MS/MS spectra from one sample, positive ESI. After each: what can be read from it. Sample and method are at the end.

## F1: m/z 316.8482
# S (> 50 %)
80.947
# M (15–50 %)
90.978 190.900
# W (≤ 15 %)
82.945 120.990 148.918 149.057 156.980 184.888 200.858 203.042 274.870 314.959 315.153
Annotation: Reads as inorganic or metal-containing ion. Estimated probability 0.80. tR 14.5 min.

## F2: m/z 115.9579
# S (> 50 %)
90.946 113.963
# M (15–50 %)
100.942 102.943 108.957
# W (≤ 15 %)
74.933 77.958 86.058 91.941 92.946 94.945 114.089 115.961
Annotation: Reads as inorganic or metal-containing ion. Estimated probability 0.80. tR 15.0 min.

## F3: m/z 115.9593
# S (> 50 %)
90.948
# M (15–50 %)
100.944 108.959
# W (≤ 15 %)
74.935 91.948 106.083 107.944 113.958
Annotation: Reads as inorganic or metal-containing ion. A better scan would help confirm this. Estimated probability 0.78. tR 15.0 min.

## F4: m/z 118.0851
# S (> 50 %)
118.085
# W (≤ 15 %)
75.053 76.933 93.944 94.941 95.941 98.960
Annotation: Best ion formula, uncertain: C5H12NO2+. A better scan would help confirm this. tR 13.8 min.

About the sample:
Sample origin: Citrus sinensis
MS platform: maXis 4G
Preparation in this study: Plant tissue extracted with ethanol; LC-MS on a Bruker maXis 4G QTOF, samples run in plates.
Sample metadata: material: Leaf; strain: Temple; hlb disease rating: 3; genotype: rootstock: Cleopatra Mandarin
Project: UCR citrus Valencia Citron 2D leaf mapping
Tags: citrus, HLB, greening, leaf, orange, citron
